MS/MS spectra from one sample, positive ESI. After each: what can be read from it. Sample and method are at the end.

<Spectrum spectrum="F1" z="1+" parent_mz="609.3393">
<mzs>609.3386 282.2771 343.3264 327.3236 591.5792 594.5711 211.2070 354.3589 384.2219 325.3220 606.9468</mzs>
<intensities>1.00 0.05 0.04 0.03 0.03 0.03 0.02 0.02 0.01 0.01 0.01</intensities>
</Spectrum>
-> Tentative composition C34H50NaO8+. This ion alone may not settle the call. Retention 13.8 min.

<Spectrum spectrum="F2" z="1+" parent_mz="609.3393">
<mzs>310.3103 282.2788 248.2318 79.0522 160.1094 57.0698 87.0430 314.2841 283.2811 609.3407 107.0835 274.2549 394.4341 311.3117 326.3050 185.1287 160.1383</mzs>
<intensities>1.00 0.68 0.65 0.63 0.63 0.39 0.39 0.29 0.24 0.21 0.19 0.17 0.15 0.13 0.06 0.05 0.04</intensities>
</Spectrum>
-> Tentative composition C34H50NaO8+. This ion alone may not settle the call. Retention 13.8 min.

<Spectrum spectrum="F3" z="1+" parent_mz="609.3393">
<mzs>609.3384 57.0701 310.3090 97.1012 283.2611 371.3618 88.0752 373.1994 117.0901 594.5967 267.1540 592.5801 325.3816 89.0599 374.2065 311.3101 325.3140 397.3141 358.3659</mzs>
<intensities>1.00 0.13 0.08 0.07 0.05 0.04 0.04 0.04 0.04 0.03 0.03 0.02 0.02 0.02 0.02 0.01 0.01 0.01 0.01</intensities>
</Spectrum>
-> Tentative composition C34H50NaO8+. This ion alone may not settle the call. Retention 13.9 min.

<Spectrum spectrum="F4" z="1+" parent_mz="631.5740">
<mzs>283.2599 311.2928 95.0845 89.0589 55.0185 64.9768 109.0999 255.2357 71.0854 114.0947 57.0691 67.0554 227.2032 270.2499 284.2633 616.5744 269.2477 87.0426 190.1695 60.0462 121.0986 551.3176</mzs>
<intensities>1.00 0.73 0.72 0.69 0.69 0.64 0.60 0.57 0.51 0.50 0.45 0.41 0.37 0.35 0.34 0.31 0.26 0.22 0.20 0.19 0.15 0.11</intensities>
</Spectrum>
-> Fragments with one fitting formula: 89.0589 C4H9O2+, 71.0854 C5H11+, 57.0691 C4H9+, 55.0185 C3H3O+. Retention 13.8 min.

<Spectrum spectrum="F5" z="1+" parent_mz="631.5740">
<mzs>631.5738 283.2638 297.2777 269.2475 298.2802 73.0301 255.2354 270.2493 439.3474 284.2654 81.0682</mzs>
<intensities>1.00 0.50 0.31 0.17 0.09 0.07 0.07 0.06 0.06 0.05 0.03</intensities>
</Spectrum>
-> Tentative formulas, best first: C40H75N2O3+ (48% of fragment height). Retention 13.8 min.

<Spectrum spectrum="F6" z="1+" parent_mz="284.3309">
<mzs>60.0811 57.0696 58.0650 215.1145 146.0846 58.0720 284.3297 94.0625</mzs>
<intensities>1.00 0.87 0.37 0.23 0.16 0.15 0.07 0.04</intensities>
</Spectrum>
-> Tentatively cetrimonium, CCCCCCCCCCCCCCCC[N+](C)(C)C or a related isomer (C19H42N, [M]+). Likely class: Organonitrogen compounds. Retention 13.8 min.
Ranked candidates for C19H42N [M]+: cetrimonium, CCCCCCCCCCCCCCCC[N+](C)(C)C 0.62; none of these 0.38
Peak formulas, by exact mass: 57.0696 C4H9+; 58.0650 C3H8N+; 60.0811 C3H10N+; 284.3297 C19H42N+ (precursor)

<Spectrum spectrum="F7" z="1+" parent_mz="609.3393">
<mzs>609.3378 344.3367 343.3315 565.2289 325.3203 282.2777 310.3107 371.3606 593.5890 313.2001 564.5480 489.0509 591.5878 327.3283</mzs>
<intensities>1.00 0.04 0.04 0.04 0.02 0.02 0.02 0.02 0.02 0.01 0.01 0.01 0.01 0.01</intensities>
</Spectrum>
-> Tentative composition C34H50NaO8+. This ion alone may not settle the call. Retention 13.9 min.

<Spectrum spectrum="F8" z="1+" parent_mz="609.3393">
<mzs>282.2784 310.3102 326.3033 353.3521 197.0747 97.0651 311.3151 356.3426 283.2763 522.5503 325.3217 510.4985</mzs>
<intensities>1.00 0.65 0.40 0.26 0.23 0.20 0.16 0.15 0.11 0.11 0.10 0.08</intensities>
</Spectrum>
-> Tentative composition C34H50NaO8+. A better scan would help confirm this. Much of the strong signal is not assigned to this ion. Retention 13.8 min.

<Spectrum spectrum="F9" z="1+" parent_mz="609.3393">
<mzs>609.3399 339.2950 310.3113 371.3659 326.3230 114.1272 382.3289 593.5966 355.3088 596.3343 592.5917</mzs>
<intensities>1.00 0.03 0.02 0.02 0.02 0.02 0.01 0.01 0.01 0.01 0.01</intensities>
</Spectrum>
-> Tentative composition C34H50NaO8+. A better scan would help confirm this. Retention 13.9 min.

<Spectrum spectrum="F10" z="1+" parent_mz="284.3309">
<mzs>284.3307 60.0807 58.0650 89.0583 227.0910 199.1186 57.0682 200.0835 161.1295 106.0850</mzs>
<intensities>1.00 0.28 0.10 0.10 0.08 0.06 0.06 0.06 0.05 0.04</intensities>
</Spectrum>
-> Ion formula C19H42N+; adduct and structure open. Retention 13.8 min.

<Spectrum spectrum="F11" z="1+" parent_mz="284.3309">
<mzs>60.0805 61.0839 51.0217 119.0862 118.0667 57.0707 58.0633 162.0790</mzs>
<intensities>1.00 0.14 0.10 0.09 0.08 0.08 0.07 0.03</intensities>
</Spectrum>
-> Likely cetrimonium, CCCCCCCCCCCCCCCC[N+](C)(C)C or a close isomer (C19H42N, [M]+). Likely class: Organonitrogen compounds. A better scan would help confirm this. Retention 13.9 min.
Ranked candidates for C19H42N [M]+: cetrimonium, CCCCCCCCCCCCCCCC[N+](C)(C)C 0.83; none of these 0.17
Peak formulas, by exact mass: 57.0707 C4H9+; 60.0805 C3H10N+

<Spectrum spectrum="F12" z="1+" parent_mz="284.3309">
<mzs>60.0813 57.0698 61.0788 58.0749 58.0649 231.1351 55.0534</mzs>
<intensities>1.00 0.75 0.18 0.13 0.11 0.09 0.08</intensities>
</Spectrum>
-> Tentatively cetrimonium, CCCCCCCCCCCCCCCC[N+](C)(C)C or a related isomer (C19H42N, [M]+). Retention 13.8 min.
Ranked candidates for C19H42N [M]+: cetrimonium, CCCCCCCCCCCCCCCC[N+](C)(C)C 0.51; none of these 0.49
Peak formulas, by exact mass: 55.0534 C4H7+; 57.0698 C4H9+; 58.0649 C3H8N+; 60.0813 C3H10N+

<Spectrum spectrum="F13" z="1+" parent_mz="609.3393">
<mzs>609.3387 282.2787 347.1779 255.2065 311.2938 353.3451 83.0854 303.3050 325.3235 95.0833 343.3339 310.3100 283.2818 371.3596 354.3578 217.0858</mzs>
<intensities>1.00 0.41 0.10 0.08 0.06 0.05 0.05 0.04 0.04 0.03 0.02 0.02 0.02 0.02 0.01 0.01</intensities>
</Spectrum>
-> Tentative composition C34H50NaO8+. This ion alone may not settle the call. Retention 13.8 min.

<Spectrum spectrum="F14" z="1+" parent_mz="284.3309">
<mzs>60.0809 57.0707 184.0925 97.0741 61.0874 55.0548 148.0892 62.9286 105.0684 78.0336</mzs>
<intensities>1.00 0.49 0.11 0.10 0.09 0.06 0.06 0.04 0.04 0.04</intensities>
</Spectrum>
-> Tentatively cetrimonium, CCCCCCCCCCCCCCCC[N+](C)(C)C or a related isomer (C19H42N, [M]+). Likely class: Organonitrogen compounds. Retention 13.9 min.
Ranked candidates for C19H42N [M]+: cetrimonium, CCCCCCCCCCCCCCCC[N+](C)(C)C 0.38; none of these 0.62
Peak formulas, by exact mass: 55.0548 C4H7+; 57.0707 C4H9+; 60.0809 C3H10N+

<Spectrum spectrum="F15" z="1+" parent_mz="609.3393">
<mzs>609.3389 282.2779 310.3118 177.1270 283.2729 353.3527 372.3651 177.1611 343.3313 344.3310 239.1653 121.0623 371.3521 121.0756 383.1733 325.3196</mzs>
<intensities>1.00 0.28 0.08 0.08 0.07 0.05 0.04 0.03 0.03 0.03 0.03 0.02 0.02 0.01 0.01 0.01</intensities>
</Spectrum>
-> Ion formula C34H50NaO8+; adduct and structure open. This ion alone may not settle the call. Retention 13.8 min.

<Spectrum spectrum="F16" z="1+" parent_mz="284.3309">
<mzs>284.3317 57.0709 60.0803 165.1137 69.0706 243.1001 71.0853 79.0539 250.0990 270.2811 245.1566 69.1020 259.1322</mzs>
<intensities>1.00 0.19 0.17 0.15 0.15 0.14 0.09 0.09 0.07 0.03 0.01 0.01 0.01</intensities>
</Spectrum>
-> Ion formula C19H42N+; adduct and structure open. Retention 13.8 min.

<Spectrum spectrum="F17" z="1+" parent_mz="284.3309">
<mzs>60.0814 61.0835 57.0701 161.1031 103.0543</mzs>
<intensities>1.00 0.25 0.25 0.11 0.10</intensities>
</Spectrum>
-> Tentatively cetrimonium, CCCCCCCCCCCCCCCC[N+](C)(C)C or a related isomer (C19H42N, [M]+). Retention 13.9 min.
Ranked candidates for C19H42N [M]+: cetrimonium, CCCCCCCCCCCCCCCC[N+](C)(C)C 0.51; none of these 0.49
Peak formulas, by exact mass: 57.0701 C4H9+; 60.0814 C3H10N+

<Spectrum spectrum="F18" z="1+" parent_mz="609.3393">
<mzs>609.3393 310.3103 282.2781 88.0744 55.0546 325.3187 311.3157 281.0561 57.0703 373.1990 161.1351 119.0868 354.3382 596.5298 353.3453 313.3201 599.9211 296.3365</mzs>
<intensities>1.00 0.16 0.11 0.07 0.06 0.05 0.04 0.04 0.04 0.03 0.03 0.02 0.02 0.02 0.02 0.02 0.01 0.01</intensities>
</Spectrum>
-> Tentative composition C34H50NaO8+. A better scan would help confirm this. Retention 13.9 min.

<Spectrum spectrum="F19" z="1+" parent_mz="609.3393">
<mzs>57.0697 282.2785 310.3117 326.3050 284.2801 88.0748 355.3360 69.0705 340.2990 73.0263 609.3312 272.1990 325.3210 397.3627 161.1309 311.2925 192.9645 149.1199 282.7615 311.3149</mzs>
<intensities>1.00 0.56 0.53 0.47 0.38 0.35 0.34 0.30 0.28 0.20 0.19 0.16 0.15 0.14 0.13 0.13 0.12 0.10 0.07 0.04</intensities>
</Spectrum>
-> Ion formula C34H50NaO8+; adduct and structure open. This ion alone may not settle the call. Retention 13.9 min.

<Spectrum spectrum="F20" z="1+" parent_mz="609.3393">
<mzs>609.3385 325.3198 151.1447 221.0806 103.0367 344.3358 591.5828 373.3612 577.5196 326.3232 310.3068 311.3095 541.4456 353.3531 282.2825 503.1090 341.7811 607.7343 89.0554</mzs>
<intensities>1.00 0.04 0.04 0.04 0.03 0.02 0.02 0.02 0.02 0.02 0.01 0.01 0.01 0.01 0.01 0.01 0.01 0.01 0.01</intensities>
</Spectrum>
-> Tentative composition C34H50NaO8+. A better scan would help confirm this. Retention 13.8 min.

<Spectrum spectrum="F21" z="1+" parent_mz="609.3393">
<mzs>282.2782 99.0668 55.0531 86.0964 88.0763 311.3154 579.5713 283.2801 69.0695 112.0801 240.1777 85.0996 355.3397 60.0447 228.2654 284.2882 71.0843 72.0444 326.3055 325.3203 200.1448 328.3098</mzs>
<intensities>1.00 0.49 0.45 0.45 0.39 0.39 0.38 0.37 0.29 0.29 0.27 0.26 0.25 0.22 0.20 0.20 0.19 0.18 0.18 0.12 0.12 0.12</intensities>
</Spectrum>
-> Fragments with one fitting formula: 88.0763 C4H10NO+, 86.0964 C5H12N+, 72.0444 C3H6NO+, 69.0695 C5H9+, 60.0447 C2H6NO+. Retention 13.8 min.

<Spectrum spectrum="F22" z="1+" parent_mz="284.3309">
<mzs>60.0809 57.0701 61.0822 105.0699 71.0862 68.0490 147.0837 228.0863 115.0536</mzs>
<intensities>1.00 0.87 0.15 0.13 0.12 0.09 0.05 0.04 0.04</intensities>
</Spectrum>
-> Tentatively cetrimonium, CCCCCCCCCCCCCCCC[N+](C)(C)C or a related isomer (C19H42N, [M]+). Retention 13.9 min.
Ranked candidates for C19H42N [M]+: cetrimonium, CCCCCCCCCCCCCCCC[N+](C)(C)C 0.38; none of these 0.62
Peak formulas, by exact mass: 57.0701 C4H9+; 60.0809 C3H10N+; 71.0862 C5H11+

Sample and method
Instrument: 6545 Q-TOF LC/MS
Sample: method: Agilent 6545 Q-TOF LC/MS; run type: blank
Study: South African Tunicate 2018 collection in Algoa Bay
Keywords: tunicate, Didemnum, lissoclinum, Proteobacteria, Natural Product, South African
